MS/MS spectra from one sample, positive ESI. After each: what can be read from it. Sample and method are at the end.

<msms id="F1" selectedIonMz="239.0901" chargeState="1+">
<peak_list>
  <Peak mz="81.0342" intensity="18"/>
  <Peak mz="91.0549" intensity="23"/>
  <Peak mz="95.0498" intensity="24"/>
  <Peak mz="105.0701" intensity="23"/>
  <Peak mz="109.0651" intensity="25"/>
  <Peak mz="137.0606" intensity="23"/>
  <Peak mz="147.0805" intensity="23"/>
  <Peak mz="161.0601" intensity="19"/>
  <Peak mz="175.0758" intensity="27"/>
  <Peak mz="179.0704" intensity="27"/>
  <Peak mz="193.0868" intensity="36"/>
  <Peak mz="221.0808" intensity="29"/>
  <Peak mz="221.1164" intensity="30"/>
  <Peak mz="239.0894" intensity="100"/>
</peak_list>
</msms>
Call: Precursor loses H2O to 221.0808, C2H4O2 to 179.0704. Low-mass fragments fit 109.0651 C7H9O+, 105.0701 C8H9+, 95.0498 C6H7O+, 91.0549 C7H7+, 81.0342 C5H5O+. Formula: undetermined. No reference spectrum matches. Eluted at 3.2 min.

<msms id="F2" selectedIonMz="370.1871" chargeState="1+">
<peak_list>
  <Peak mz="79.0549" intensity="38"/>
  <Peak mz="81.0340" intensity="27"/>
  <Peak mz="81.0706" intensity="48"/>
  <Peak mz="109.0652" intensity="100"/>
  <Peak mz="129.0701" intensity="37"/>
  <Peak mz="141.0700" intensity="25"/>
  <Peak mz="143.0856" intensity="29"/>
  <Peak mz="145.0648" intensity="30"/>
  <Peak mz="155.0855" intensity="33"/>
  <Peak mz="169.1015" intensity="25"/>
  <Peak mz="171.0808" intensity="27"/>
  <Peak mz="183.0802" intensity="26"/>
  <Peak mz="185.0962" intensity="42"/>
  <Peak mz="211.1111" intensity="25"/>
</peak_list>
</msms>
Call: Low-mass fragments fit 169.1015 C13H13+, 155.0855 C12H11+, 143.0856 C11H11+, 141.0700 C11H9+, 129.0701 C10H9+, 109.0652 C7H9O+, 81.0706 C6H9+, 81.0340 C5H5O+, 79.0549 C6H7+. Ranked ion formulas (unconfirmed): C18H28NO7+ 0.25. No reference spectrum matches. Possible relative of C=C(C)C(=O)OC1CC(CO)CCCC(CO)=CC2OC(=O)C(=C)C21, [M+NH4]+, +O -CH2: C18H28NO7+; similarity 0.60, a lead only. Eluted at 3.2 min.

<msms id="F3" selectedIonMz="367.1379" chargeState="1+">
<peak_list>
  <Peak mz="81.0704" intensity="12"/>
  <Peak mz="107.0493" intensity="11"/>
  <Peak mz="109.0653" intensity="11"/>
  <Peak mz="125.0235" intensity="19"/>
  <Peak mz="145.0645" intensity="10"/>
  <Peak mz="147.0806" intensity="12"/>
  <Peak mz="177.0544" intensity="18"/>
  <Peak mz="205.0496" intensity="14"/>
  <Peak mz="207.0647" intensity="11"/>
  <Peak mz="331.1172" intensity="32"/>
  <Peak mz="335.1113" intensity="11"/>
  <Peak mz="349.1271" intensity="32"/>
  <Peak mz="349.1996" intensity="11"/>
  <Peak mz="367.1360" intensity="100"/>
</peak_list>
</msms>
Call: Precursor loses H2O to 349.1271, CH4O to 335.1113, 2 H2O to 331.1172. Low-mass fragments fit 125.0235 C6H5O3+, 109.0653 C7H9O+, 107.0493 C7H7O+, 81.0704 C6H9+. Ranked ion formulas (unconfirmed): C12H24N4O7P+ 0.08. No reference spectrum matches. Eluted at 3.2 min.

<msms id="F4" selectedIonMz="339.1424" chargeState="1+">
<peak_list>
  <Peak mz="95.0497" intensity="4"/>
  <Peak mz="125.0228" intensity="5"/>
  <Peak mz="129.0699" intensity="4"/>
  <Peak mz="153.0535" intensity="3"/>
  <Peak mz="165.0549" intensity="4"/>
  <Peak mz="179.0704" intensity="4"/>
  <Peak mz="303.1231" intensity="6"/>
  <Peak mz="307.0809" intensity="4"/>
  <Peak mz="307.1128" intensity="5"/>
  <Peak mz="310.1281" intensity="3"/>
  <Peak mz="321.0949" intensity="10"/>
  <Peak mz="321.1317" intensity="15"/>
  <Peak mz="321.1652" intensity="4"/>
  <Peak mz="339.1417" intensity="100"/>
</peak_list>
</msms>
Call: Precursor loses H2O to 321.1317, 2 H2O to 303.1231. Low-mass fragments fit 129.0699 C10H9+, 95.0497 C6H7O+. Formula: undetermined. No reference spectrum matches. Eluted at 3.2 min.

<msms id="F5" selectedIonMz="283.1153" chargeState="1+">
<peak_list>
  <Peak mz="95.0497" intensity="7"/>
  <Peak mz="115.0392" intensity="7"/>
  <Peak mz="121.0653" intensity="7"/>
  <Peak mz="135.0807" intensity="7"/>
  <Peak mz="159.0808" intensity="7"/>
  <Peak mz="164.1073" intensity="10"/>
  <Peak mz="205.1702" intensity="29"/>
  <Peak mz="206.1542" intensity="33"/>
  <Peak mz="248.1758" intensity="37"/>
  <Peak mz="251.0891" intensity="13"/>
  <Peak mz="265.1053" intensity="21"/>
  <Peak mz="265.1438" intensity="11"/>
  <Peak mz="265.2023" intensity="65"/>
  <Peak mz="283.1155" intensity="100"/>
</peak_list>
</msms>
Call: Ion formula probably C12H20NaO6+. A better scan would help confirm this. Eluted at 3.2 min.

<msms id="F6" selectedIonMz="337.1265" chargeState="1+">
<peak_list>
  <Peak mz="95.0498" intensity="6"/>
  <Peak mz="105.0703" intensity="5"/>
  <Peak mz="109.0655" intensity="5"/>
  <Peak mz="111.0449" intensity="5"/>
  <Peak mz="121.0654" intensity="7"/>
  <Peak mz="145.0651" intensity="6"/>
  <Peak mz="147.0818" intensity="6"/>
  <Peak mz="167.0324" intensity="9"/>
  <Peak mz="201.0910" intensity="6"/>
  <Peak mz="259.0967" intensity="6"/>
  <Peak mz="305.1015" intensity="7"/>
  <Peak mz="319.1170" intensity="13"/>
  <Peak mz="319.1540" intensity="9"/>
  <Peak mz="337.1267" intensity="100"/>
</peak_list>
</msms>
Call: Precursor loses H2O to 319.1170, CH4O to 305.1015. Low-mass fragments fit 121.0654 C8H9O+, 111.0449 C6H7O2+, 109.0655 C7H9O+, 105.0703 C8H9+, 95.0498 C6H7O+. Formula: undetermined. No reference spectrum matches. Eluted at 3.2 min.

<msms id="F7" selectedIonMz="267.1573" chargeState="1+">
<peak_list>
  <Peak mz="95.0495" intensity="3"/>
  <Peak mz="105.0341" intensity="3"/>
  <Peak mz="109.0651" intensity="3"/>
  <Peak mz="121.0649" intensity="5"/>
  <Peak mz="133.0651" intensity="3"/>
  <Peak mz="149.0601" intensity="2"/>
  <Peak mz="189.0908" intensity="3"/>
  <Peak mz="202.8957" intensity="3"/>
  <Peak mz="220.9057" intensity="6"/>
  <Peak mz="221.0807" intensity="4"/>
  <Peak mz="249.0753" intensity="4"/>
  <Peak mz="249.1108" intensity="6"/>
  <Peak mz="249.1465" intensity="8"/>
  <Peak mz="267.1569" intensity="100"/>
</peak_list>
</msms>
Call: Ion formula probably C13H24NaO4+. A better scan would help confirm this. Eluted at 3.3 min.

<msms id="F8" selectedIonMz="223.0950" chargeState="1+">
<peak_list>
  <Peak mz="95.0497" intensity="13" ann="C6H7O+"/>
  <Peak mz="107.0495" intensity="17" ann="C7H7O+"/>
  <Peak mz="109.0652" intensity="14" ann="C7H9O+"/>
  <Peak mz="121.0651" intensity="18" ann="C8H9O+"/>
  <Peak mz="131.0858" intensity="13" ann="C10H11+ (loss of H5NaO4)"/>
  <Peak mz="135.0445" intensity="12" ann="C8H7O2+ (loss of C2H9NaO2)"/>
  <Peak mz="135.0808" intensity="16" ann="C9H11O+ (loss of CH5NaO3)"/>
  <Peak mz="149.0597" intensity="12" ann="C9H9O2+ (loss of CH7NaO2)"/>
  <Peak mz="163.0751" intensity="16" ann="C10H11O2+ (loss of H5NaO2)"/>
  <Peak mz="163.1120" intensity="14"/>
  <Peak mz="176.9810" intensity="13"/>
  <Peak mz="177.0911" intensity="20"/>
  <Peak mz="205.0860" intensity="24"/>
  <Peak mz="223.0948" intensity="100" ann="precursor"/>
</peak_list>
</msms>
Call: Ion formula probably C10H16NaO4+. A better scan would help confirm this. Eluted at 3.4 min.

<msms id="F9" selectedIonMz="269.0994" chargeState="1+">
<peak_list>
  <Peak mz="111.0444" intensity="17" ann="C6H7O2+"/>
  <Peak mz="115.0393" intensity="24" ann="C5H7O3+"/>
  <Peak mz="125.0235" intensity="20" ann="C6H5O3+"/>
  <Peak mz="139.0389" intensity="17" ann="C7H7O3+"/>
  <Peak mz="167.0703" intensity="33" ann="C9H11O3+"/>
  <Peak mz="177.0546" intensity="15" ann="C10H9O3+ (loss of CH9NaO3)"/>
  <Peak mz="191.0697" intensity="21"/>
  <Peak mz="195.0651" intensity="14" ann="C10H11O4+ (loss of CH7NaO2)"/>
  <Peak mz="209.0786" intensity="100" ann="C9H14NaO4+ (loss of C2H4O2)"/>
  <Peak mz="219.0638" intensity="27"/>
  <Peak mz="237.0737" intensity="66" ann="C10H14NaO5+ (loss of CH4O)"/>
  <Peak mz="251.0895" intensity="18" ann="C11H16NaO5+ (loss of H2O)"/>
  <Peak mz="251.1269" intensity="14"/>
  <Peak mz="269.1004" intensity="32" ann="precursor"/>
</peak_list>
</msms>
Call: Ion formula probably C11H18NaO6+. Eluted at 3.4 min.

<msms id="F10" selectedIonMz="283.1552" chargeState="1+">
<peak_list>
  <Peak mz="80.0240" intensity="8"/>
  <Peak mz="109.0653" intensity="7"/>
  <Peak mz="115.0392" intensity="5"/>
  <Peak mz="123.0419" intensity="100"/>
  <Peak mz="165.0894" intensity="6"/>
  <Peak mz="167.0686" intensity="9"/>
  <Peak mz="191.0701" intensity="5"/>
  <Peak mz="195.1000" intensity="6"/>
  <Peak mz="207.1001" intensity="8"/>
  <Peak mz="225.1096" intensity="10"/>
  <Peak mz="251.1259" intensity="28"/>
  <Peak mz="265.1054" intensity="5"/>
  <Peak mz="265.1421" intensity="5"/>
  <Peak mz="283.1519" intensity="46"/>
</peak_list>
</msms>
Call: Ion formula probably C15H23O5+. A better scan would help confirm this. Much of the strong signal is not assigned to this ion. Eluted at 3.4 min.

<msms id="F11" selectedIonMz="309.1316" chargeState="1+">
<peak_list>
  <Peak mz="91.0546" intensity="4" ann="C7H7+"/>
  <Peak mz="93.0705" intensity="3" ann="C7H9+"/>
  <Peak mz="97.0651" intensity="4" ann="C6H9O+"/>
  <Peak mz="115.0395" intensity="8" ann="C5H7O3+"/>
  <Peak mz="125.0235" intensity="5" ann="C6H5O3+"/>
  <Peak mz="161.0602" intensity="4" ann="C10H9O2+"/>
  <Peak mz="189.0549" intensity="4" ann="C11H9O3+"/>
  <Peak mz="245.0811" intensity="4"/>
  <Peak mz="277.0697" intensity="3"/>
  <Peak mz="277.1058" intensity="9" ann="C13H18NaO5+ (loss of CH4O)"/>
  <Peak mz="291.0857" intensity="6"/>
  <Peak mz="291.1217" intensity="15" ann="C14H20NaO5+ (loss of H2O)"/>
  <Peak mz="291.1575" intensity="5"/>
  <Peak mz="309.1313" intensity="100" ann="precursor"/>
</peak_list>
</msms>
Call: Ion formula probably C14H22NaO6+. Another ion of the same compound would help confirm this. Eluted at 3.4 min.

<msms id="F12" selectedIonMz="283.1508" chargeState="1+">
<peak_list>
  <Peak mz="80.0239" intensity="9"/>
  <Peak mz="83.0497" intensity="3"/>
  <Peak mz="101.0603" intensity="4"/>
  <Peak mz="123.0419" intensity="100" ann="C5H8NaO2+"/>
  <Peak mz="163.0749" intensity="2"/>
  <Peak mz="165.0885" intensity="3"/>
  <Peak mz="167.0680" intensity="10" ann="C7H12NaO3+"/>
  <Peak mz="195.1173" intensity="2"/>
  <Peak mz="207.0995" intensity="2"/>
  <Peak mz="225.1097" intensity="8" ann="C10H18NaO4+ (loss of C3H6O)"/>
  <Peak mz="241.1221" intensity="2"/>
  <Peak mz="251.0889" intensity="3"/>
  <Peak mz="251.1253" intensity="18" ann="C12H20NaO4+ (loss of CH4O)"/>
  <Peak mz="283.1516" intensity="28" ann="precursor"/>
</peak_list>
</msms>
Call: Ion formula probably C13H24NaO5+. Eluted at 3.4 min.

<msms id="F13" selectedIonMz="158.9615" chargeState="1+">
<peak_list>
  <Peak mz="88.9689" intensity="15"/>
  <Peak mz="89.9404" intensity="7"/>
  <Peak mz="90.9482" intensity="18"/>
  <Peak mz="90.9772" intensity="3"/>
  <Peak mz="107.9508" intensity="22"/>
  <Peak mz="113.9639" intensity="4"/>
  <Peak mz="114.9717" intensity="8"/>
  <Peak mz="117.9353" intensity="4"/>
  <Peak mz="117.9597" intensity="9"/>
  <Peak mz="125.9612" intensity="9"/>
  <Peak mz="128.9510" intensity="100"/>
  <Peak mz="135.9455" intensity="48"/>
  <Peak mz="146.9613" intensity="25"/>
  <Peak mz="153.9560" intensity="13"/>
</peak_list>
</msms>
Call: Likely inorganic or metal-containing ion. Eluted at 3.4 min.

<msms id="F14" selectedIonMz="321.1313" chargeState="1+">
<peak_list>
  <Peak mz="81.0704" intensity="3" ann="C6H9+"/>
  <Peak mz="95.0496" intensity="4" ann="C6H7O+"/>
  <Peak mz="109.0653" intensity="3" ann="C7H9O+"/>
  <Peak mz="115.0396" intensity="4" ann="C5H7O3+"/>
  <Peak mz="117.0701" intensity="3" ann="C9H9+"/>
  <Peak mz="121.0647" intensity="3" ann="C8H9O+"/>
  <Peak mz="123.0439" intensity="3" ann="C7H7O2+"/>
  <Peak mz="129.0693" intensity="3" ann="C10H9+"/>
  <Peak mz="175.0758" intensity="4" ann="C11H11O2+"/>
  <Peak mz="187.0763" intensity="3" ann="C12H11O2+"/>
  <Peak mz="263.0901" intensity="9" ann="C12H16NaO5+ (loss of C3H6O)"/>
  <Peak mz="303.0845" intensity="7"/>
  <Peak mz="303.1220" intensity="9" ann="C15H20NaO5+ (loss of H2O)"/>
  <Peak mz="321.1314" intensity="100" ann="precursor"/>
</peak_list>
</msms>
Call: Ion formula probably C15H22NaO6+. Eluted at 3.4 min.

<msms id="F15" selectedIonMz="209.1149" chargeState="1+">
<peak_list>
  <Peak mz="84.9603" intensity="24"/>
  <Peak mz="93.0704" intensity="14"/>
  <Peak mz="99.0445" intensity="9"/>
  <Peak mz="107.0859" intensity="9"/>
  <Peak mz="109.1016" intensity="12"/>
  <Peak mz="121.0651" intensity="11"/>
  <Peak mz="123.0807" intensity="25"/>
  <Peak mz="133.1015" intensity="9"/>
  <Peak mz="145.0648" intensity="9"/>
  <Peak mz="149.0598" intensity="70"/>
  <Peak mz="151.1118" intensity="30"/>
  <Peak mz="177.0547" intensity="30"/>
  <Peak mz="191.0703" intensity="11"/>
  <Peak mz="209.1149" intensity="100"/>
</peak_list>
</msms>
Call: Ion formula probably C10H18NaO3+. This spectrum alone may not be enough to confirm it. Eluted at 3.4 min.

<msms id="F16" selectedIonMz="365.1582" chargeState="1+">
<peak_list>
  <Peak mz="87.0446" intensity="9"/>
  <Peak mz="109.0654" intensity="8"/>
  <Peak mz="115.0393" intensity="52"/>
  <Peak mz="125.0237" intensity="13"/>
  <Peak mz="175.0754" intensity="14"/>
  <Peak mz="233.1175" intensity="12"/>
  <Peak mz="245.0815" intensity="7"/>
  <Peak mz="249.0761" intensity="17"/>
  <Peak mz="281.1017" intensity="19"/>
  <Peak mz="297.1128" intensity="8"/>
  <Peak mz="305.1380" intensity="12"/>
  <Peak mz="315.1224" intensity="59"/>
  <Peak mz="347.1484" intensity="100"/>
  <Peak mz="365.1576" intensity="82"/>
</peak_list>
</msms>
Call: Precursor loses H2O to 347.1484, C2H4O2 to 305.1380, C5H8O4 to 233.1175. Ranked ion formulas (unconfirmed): C19H25O7+ 0.85. Top candidate: [M+H]+ of C19H24O7. Assuming C19H25O7+: fragment formulas: 347.1484 C19H23O6+, 315.1224 C18H19O5+, 305.1380 C17H21O5+, 297.1128 C18H17O4+, 281.1017 C14H17O6+, 249.0761 C13H13O5+, 245.0815 C14H13O4+, 233.1175 C14H17O3+, 175.0754 C11H11O2+, 125.0237 C6H5O3+, 115.0393 C5H7O3+, 109.0654 C7H9O+, 87.0446 C4H7O2+. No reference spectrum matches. Eluted at 3.5 min.

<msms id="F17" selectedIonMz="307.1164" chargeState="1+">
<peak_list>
  <Peak mz="95.0497" intensity="8" ann="C6H7O+"/>
  <Peak mz="115.0392" intensity="13" ann="C5H7O3+"/>
  <Peak mz="121.0648" intensity="6" ann="C8H9O+"/>
  <Peak mz="129.0699" intensity="6" ann="C10H9+"/>
  <Peak mz="131.0856" intensity="6" ann="C10H11+"/>
  <Peak mz="159.0803" intensity="7" ann="C11H11O+"/>
  <Peak mz="205.0853" intensity="7"/>
  <Peak mz="233.0809" intensity="6" ann="C13H13O4+ (loss of CH7NaO2)"/>
  <Peak mz="247.0955" intensity="7" ann="C12H16NaO4+ (loss of C2H4O2)"/>
  <Peak mz="261.1126" intensity="7"/>
  <Peak mz="275.0904" intensity="9" ann="C13H16NaO5+ (loss of CH4O)"/>
  <Peak mz="289.1061" intensity="14" ann="C14H18NaO5+ (loss of H2O)"/>
  <Peak mz="289.1424" intensity="13"/>
  <Peak mz="307.1154" intensity="100" ann="precursor"/>
</peak_list>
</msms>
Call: Ion formula probably C14H20NaO6+. Another ion of the same compound would help confirm this. Eluted at 3.5 min.

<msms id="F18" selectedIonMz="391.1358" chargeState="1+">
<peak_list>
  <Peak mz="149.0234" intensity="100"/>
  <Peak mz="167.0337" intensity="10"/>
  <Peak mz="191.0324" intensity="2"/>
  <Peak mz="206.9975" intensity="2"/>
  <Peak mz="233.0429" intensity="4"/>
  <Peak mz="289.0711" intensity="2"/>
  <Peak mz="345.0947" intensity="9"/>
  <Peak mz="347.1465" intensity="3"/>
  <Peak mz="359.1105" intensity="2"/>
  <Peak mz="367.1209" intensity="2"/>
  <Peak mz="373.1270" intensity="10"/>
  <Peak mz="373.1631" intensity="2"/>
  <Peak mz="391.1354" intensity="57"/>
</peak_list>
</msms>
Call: Ranked ion formulas (unconfirmed): C18H24NaO8+ 0.65. Top candidate: [M+Na]+ of C18H24O8. Assuming C18H24NaO8+: fragment formulas: 373.1270 C18H22NaO7+, 345.0947 C16H18NaO7+, 233.0429 C10H10NaO5+, 167.0337 C8H7O4+, 149.0234 C8H5O3+. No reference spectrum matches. Eluted at 3.5 min.

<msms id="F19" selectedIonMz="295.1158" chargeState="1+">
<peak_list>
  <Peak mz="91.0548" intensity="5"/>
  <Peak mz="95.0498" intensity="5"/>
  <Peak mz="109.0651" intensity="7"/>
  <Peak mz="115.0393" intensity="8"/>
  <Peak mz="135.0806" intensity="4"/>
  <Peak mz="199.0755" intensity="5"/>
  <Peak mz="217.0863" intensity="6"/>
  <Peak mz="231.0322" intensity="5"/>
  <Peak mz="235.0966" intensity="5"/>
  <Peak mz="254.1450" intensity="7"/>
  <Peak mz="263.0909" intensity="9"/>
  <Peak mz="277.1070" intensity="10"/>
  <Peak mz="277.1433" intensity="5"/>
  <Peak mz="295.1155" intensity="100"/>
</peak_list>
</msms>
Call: Ion formula probably C11H23N2O3S2+. This spectrum alone may not be enough to confirm it. Eluted at 3.5 min.

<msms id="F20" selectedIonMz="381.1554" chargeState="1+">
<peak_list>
  <Peak mz="81.0707" intensity="19" ann="C6H9+"/>
  <Peak mz="95.0496" intensity="19" ann="C6H7O+"/>
  <Peak mz="105.0703" intensity="18" ann="C8H9+"/>
  <Peak mz="115.0393" intensity="100" ann="C5H7O3+"/>
  <Peak mz="125.0233" intensity="29" ann="C6H5O3+"/>
  <Peak mz="181.0239" intensity="28"/>
  <Peak mz="247.0597" intensity="19" ann="C13H11O5+"/>
  <Peak mz="271.0970" intensity="17" ann="C16H15O4+"/>
  <Peak mz="285.1115" intensity="18" ann="C17H17O4+ (loss of C2H8O4)"/>
  <Peak mz="289.1071" intensity="36" ann="C16H17O5+ (loss of C3H8O3)"/>
  <Peak mz="347.1490" intensity="29"/>
  <Peak mz="349.1281" intensity="50" ann="C18H21O7+ (loss of CH4O)"/>
  <Peak mz="363.1425" intensity="31"/>
  <Peak mz="363.1801" intensity="20"/>
</peak_list>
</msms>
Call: Ion formula probably C19H25O8+. Eluted at 3.5 min.

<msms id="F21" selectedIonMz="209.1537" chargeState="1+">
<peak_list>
  <Peak mz="84.9603" intensity="36"/>
  <Peak mz="93.0704" intensity="29" ann="C7H9+"/>
  <Peak mz="99.0445" intensity="28" ann="C5H7O2+"/>
  <Peak mz="107.0859" intensity="18" ann="C8H11+"/>
  <Peak mz="109.1015" intensity="34" ann="C8H13+"/>
  <Peak mz="123.0806" intensity="89" ann="C8H11O+ (loss of C5H10O)"/>
  <Peak mz="133.1013" intensity="33" ann="C10H13+ (loss of C3H8O2)"/>
  <Peak mz="135.0804" intensity="19" ann="C9H11O+ (loss of C4H10O)"/>
  <Peak mz="149.0597" intensity="48"/>
  <Peak mz="149.1324" intensity="19" ann="C11H17+ (loss of C2H4O2)"/>
  <Peak mz="151.1117" intensity="69" ann="C10H15O+ (loss of C3H6O)"/>
  <Peak mz="173.1324" intensity="20" ann="C13H17+ (loss of 2 H2O)"/>
  <Peak mz="177.0547" intensity="45"/>
  <Peak mz="209.1535" intensity="100" ann="precursor"/>
</peak_list>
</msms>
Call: Ion C13H21O2+, likely [M+H]+ of C13H20O2; structure open. Eluted at 3.5 min.
Possible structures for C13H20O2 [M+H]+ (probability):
22% CC(=O)C=CC12OC1(C)CCCC2(C)C
9% 3,5,5-trimethyl-4-(3-oxobutyl)cyclohex-2-en-1-one, CC(=O)CCC1C(C)=CC(=O)CC1(C)C
69% none of these

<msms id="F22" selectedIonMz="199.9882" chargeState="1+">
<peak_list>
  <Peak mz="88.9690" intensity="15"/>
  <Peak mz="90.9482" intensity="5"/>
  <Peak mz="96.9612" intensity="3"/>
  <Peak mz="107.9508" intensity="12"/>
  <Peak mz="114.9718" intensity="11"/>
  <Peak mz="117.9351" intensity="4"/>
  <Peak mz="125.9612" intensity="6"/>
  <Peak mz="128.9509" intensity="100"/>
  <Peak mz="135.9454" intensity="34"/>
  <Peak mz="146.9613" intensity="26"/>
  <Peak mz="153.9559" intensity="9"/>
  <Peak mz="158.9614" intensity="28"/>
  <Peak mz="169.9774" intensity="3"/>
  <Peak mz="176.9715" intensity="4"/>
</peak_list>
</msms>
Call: Likely inorganic or metal-containing ion. Eluted at 3.6 min.

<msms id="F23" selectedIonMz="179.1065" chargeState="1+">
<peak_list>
  <Peak mz="91.0549" intensity="23" ann="C7H7+ (loss of C4H8O2)"/>
  <Peak mz="93.0705" intensity="13" ann="C7H9+ (loss of C4H6O2)"/>
  <Peak mz="95.0498" intensity="18" ann="C6H7O+ (loss of C5H8O)"/>
  <Peak mz="105.0704" intensity="44" ann="C8H9+ (loss of C3H6O2)"/>
  <Peak mz="107.0860" intensity="20" ann="C8H11+ (loss of C3H4O2)"/>
  <Peak mz="119.0857" intensity="28" ann="C9H11+ (loss of C2H4O2)"/>
  <Peak mz="128.9510" intensity="71"/>
  <Peak mz="133.0652" intensity="19" ann="C9H9O+ (loss of C2H6O)"/>
  <Peak mz="133.1014" intensity="49" ann="C10H13+ (loss of CH2O2)"/>
  <Peak mz="135.0206" intensity="14"/>
  <Peak mz="137.0601" intensity="13" ann="C8H9O2+ (loss of C3H6)"/>
  <Peak mz="146.9614" intensity="20"/>
  <Peak mz="161.0960" intensity="25" ann="C11H13O+ (loss of H2O)"/>
  <Peak mz="179.1071" intensity="100" ann="precursor"/>
</peak_list>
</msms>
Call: The ion is C11H15O2+. Eluted at 3.6 min.

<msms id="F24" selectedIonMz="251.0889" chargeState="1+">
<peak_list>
  <Peak mz="95.0496" intensity="6" ann="C6H7O+"/>
  <Peak mz="107.0495" intensity="7" ann="C7H7O+"/>
  <Peak mz="111.0443" intensity="6" ann="C6H7O2+"/>
  <Peak mz="121.0649" intensity="6" ann="C8H9O+"/>
  <Peak mz="125.0231" intensity="8" ann="C6H5O3+"/>
  <Peak mz="145.0650" intensity="6" ann="C10H9O+"/>
  <Peak mz="153.0544" intensity="8" ann="C8H9O3+ (loss of C3H7NaO2)"/>
  <Peak mz="163.0753" intensity="9" ann="C10H11O2+ (loss of CH5NaO3)"/>
  <Peak mz="191.0710" intensity="9" ann="C11H11O3+ (loss of H5NaO2)"/>
  <Peak mz="191.1057" intensity="7"/>
  <Peak mz="219.0633" intensity="9" ann="C10H12NaO4+ (loss of CH4O)"/>
  <Peak mz="233.0786" intensity="62" ann="C11H14NaO4+ (loss of H2O)"/>
  <Peak mz="233.1170" intensity="6"/>
  <Peak mz="251.0893" intensity="100" ann="precursor"/>
</peak_list>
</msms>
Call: Ion formula probably C11H16NaO5+. Eluted at 3.7 min.

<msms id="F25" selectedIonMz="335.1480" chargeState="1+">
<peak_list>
  <Peak mz="91.0548" intensity="12" ann="C7H7+"/>
  <Peak mz="95.0496" intensity="11" ann="C6H7O+"/>
  <Peak mz="109.0652" intensity="23" ann="C7H9O+"/>
  <Peak mz="125.0235" intensity="10" ann="C6H5O3+"/>
  <Peak mz="129.0700" intensity="10" ann="C10H9+"/>
  <Peak mz="145.0650" intensity="9" ann="C10H9O+"/>
  <Peak mz="147.0439" intensity="18" ann="C9H7O2+"/>
  <Peak mz="155.0855" intensity="12" ann="C12H11+"/>
  <Peak mz="159.0803" intensity="10" ann="C11H11O+"/>
  <Peak mz="201.0911" intensity="10" ann="C13H13O2+"/>
  <Peak mz="227.0700" intensity="19"/>
  <Peak mz="299.1277" intensity="11" ann="C18H19O4+ (loss of 2 H2O)"/>
  <Peak mz="317.1380" intensity="27" ann="C18H21O5+ (loss of H2O)"/>
  <Peak mz="335.1487" intensity="100" ann="precursor"/>
</peak_list>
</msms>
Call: Ion formula probably C18H23O6+. Eluted at 3.7 min.

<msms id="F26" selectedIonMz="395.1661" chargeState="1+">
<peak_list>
  <Peak mz="87.0447" intensity="14" ann="C4H7O2+"/>
  <Peak mz="95.0496" intensity="9" ann="C6H7O+"/>
  <Peak mz="97.0656" intensity="7" ann="C6H9O+"/>
  <Peak mz="109.0653" intensity="11" ann="C7H9O+"/>
  <Peak mz="115.0394" intensity="79" ann="C5H7O3+"/>
  <Peak mz="121.0654" intensity="7" ann="C8H9O+"/>
  <Peak mz="149.0598" intensity="8" ann="C9H9O2+"/>
  <Peak mz="153.0539" intensity="7"/>
  <Peak mz="181.0490" intensity="17" ann="C9H9O4+"/>
  <Peak mz="181.0861" intensity="8" ann="C10H13O3+"/>
  <Peak mz="221.1163" intensity="7" ann="C11H18NaO3+"/>
  <Peak mz="363.1438" intensity="13" ann="C17H24NaO7+ (loss of CH4O)"/>
  <Peak mz="377.1582" intensity="32" ann="C18H26NaO7+ (loss of H2O)"/>
  <Peak mz="395.1673" intensity="100" ann="precursor"/>
</peak_list>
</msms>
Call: Ion formula probably C18H28NaO8+. A better scan would help confirm this. Eluted at 3.8 min.

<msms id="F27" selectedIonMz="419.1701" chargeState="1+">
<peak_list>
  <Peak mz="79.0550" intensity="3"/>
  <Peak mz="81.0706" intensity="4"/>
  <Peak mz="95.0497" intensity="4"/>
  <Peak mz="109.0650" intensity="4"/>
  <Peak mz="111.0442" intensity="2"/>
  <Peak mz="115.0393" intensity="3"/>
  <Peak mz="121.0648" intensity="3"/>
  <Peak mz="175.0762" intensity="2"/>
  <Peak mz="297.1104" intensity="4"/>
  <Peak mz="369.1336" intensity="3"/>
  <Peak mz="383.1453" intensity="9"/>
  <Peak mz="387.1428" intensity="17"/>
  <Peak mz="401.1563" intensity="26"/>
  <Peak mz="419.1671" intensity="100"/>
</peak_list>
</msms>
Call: Low-mass fragments fit 115.0393 C5H7O3+, 111.0442 C6H7O2+, 109.0650 C7H9O+, 95.0497 C6H7O+, 81.0706 C6H9+, 79.0550 C6H7+. Formula: undetermined. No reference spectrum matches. Eluted at 3.8 min.

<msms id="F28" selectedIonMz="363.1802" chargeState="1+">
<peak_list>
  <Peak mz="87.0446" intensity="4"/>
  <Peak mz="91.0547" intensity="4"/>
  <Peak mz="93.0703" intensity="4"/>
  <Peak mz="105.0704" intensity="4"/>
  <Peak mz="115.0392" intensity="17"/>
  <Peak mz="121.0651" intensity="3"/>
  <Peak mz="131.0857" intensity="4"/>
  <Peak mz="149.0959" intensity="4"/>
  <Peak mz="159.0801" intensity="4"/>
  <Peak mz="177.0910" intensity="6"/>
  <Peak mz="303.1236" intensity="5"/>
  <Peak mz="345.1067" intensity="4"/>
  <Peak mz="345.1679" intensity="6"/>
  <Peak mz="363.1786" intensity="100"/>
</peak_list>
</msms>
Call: Low-mass fragments fit 131.0857 C10H11+, 121.0651 C8H9O+, 115.0392 C5H7O3+, 105.0704 C8H9+, 93.0703 C7H9+, 91.0547 C7H7+, 87.0446 C4H7O2+. Formula: undetermined. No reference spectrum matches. Eluted at 3.8 min.

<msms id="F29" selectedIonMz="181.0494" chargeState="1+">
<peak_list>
  <Peak mz="83.0497" intensity="22" ann="C5H7O+ (loss of C4H2O3)"/>
  <Peak mz="93.0704" intensity="28" ann="C7H9+ (loss of C2O4)"/>
  <Peak mz="111.0444" intensity="95" ann="C6H7O2+ (loss of C3H2O2)"/>
  <Peak mz="116.9722" intensity="32"/>
  <Peak mz="121.0287" intensity="100" ann="C7H5O2+ (loss of C2H4O2)"/>
  <Peak mz="121.0651" intensity="39"/>
  <Peak mz="121.1014" intensity="29"/>
  <Peak mz="123.0806" intensity="20"/>
  <Peak mz="125.0599" intensity="39" ann="C7H9O2+ (loss of C2O2)"/>
  <Peak mz="139.0389" intensity="28" ann="C7H7O3+ (loss of C2H2O)"/>
  <Peak mz="153.0550" intensity="20" ann="C8H9O3+ (loss of CO)"/>
  <Peak mz="163.1118" intensity="21"/>
  <Peak mz="166.0776" intensity="18"/>
  <Peak mz="181.0497" intensity="50" ann="precursor"/>
</peak_list>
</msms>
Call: Ion C9H9O4+, likely [M+H]+ of C9H8O4; structure open. Eluted at 3.9 min.

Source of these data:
Organism or sample type: Stachytarpheta cayennensis
Mass spectrometer: Q Exactive
Preparation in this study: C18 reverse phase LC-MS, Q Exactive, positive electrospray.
Latitude and longitude as deposited: 21.64 N, 158.07 W
Extract: methanol-water (4:1)
Material: plant
Method: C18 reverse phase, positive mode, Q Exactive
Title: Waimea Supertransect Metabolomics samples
